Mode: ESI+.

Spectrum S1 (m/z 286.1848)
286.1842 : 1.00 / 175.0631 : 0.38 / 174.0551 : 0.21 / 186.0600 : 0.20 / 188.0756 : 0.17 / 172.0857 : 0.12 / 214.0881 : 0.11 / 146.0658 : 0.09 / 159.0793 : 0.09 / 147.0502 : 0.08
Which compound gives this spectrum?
Reads as calcium adduct ion (CaC15H29NNa+). This scan alone may not settle the call. Observed at 7.5 min.

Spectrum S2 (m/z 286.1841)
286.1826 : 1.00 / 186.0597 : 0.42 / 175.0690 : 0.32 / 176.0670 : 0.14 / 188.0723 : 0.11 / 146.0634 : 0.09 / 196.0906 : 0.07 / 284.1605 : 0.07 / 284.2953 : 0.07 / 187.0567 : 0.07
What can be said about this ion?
Ion formula probably C18H24NO2+. This scan alone may not settle the call. Observed at 7.5 min.

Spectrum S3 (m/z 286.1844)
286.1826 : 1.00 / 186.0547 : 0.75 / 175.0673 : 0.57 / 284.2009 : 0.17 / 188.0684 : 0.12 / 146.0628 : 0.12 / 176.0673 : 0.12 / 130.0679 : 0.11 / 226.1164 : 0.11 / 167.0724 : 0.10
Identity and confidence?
Reads as calcium adduct ion (CaC15H29NNa+). This scan alone may not settle the call. Observed at 7.5 min.

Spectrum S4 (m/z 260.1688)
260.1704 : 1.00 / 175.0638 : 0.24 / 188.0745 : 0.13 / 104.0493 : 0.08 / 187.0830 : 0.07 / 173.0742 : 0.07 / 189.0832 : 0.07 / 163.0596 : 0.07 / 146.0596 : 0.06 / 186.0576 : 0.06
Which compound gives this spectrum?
Reads as calcium adduct ion (CaC15H26N+). This scan alone may not settle the call. Observed at 7.6 min.

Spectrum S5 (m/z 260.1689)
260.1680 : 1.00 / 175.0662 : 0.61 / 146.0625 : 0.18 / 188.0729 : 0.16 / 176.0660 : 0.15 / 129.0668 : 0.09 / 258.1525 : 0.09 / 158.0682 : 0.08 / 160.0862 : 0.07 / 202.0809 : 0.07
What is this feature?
Reads as calcium adduct ion (CaC15H26N+). This scan alone may not settle the call. Observed at 7.7 min.

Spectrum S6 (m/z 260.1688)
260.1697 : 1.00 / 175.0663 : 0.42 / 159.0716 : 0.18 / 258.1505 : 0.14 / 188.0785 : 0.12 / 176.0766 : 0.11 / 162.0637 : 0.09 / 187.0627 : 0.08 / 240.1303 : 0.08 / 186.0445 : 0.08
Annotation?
Reads as calcium adduct ion (CaC15H26N+). This scan alone may not settle the call. Observed at 7.7 min.

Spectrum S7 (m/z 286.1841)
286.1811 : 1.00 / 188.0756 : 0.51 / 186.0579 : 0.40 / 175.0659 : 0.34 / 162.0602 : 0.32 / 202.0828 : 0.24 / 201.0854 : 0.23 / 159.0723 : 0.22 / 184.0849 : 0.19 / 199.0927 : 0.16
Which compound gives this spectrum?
Ion formula probably C18H24NO2+. This scan alone may not settle the call. Some main peaks are unassigned, so the spectrum may be mixed. Observed at 7.7 min.

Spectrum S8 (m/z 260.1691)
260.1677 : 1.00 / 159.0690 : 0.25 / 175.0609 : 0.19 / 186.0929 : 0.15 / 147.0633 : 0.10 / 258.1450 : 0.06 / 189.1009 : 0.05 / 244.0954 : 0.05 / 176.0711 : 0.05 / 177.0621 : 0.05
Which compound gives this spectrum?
Reads as calcium adduct ion (CaC15H26N+). This scan alone may not settle the call. Observed at 7.9 min.

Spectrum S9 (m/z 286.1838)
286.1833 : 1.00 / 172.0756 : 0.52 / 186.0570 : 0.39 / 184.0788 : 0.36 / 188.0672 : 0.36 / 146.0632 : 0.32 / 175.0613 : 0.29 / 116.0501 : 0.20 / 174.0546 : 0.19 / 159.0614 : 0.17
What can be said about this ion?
Ion formula probably C18H24NO2+. This scan alone may not settle the call. Observed at 8.0 min.

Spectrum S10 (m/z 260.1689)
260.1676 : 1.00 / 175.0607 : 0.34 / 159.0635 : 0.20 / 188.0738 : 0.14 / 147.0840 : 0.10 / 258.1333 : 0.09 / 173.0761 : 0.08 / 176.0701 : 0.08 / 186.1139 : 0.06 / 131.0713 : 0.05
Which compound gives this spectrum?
Reads as calcium adduct ion (CaC15H26N+). This scan alone may not settle the call. Observed at 8.0 min.

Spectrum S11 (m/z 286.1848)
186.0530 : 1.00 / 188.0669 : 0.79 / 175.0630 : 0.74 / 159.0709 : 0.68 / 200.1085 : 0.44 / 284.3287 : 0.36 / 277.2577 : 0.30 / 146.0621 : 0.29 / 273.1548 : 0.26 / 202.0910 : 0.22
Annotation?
Reads as calcium adduct ion (CaC15H29NNa+). This scan alone may not settle the call. Observed at 8.0 min.

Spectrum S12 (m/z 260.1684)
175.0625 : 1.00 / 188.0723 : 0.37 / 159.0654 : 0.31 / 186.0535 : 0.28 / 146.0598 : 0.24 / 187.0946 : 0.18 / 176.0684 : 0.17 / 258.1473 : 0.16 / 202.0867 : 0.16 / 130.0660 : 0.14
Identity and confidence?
Likely formula C16H21NO2 ([M+H]+, ion C16H22NO2+). Observed at 8.1 min.
Peaks:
130.0660: C9H8N+ (C7H14O2 lost)
146.0598: C9H8NO+ (C7H14O lost)
188.0723: C11H10NO2+ (C5H12 lost)
202.0867: C12H12NO2+ (C4H10 lost)
Possible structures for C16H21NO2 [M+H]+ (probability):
0.24 2-heptyl-3-hydroxy-4(1H)-Quinolone, CCCCCCCc1nc2ccccc2c(O)c1O
0.76 something else

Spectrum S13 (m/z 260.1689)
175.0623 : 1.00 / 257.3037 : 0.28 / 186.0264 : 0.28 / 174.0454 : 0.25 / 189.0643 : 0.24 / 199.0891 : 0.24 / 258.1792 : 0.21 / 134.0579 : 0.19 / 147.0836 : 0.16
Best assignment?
Reads as calcium adduct ion (CaC15H26N+). This scan alone may not settle the call. Observed at 8.1 min.

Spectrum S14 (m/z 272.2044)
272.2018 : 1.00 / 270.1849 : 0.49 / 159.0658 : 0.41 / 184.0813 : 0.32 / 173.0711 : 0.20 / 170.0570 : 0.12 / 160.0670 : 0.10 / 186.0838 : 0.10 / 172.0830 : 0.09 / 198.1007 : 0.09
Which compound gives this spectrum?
Ion formula probably C18H26NO+. This scan alone may not settle the call. Observed at 8.1 min.

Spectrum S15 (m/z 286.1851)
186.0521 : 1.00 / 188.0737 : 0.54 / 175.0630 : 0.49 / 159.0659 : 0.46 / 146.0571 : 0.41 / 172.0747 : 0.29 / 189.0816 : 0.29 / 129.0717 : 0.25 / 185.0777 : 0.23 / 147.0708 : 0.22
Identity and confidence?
Reads as calcium adduct ion (CaC15H29NNa+). This scan alone may not settle the call. Observed at 8.2 min.

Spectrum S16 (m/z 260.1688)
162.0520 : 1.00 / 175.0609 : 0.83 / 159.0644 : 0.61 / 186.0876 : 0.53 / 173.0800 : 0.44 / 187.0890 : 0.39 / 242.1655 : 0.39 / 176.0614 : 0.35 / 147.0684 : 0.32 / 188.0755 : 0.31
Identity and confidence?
Reads as calcium adduct ion (CaC15H26N+). This scan alone may not settle the call. Observed at 8.2 min.

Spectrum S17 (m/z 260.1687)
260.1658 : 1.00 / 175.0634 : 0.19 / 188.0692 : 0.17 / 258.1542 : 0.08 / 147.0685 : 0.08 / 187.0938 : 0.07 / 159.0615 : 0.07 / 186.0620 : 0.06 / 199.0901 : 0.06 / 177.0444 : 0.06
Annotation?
Reads as calcium adduct ion (CaC15H26N+). This scan alone may not settle the call. Observed at 8.2 min.

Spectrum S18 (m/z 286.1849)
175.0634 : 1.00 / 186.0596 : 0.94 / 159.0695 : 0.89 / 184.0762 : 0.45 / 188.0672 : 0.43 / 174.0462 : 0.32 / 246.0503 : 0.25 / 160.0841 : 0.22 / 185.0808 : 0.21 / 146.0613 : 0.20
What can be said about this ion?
Reads as calcium adduct ion (CaC15H29NNa+). This scan alone may not settle the call. Observed at 8.2 min.

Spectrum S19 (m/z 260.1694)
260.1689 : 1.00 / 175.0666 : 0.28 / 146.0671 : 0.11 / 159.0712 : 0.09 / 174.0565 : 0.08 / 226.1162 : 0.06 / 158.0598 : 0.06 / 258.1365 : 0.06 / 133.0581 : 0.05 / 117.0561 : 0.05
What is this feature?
Reads as calcium adduct ion (CaC15H26N+). This scan alone may not settle the call. Observed at 8.4 min.

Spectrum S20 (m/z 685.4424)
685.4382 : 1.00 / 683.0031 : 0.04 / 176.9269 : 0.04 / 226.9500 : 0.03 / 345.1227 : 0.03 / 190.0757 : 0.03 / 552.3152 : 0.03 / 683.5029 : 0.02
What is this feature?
Ion formula C42H63NaO4P+; adduct and structure open. Another ion of the same compound would help confirm this. Observed at 8.4 min.

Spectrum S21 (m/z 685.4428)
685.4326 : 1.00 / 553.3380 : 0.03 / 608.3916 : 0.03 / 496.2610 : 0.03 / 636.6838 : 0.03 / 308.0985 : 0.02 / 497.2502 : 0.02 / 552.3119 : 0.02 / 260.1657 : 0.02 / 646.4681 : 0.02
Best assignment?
Ion formula probably C42H63NaO4P+. Another ion of the same compound would help confirm this. Observed at 8.5 min.

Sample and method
Species: Pseudomonas aeruginosa
Instrument: microTOF LC
Genotype: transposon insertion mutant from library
Strain: PA14
Extract: ethyl acetate/methanol
Dataset: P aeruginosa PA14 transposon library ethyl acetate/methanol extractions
Tags: proteomics
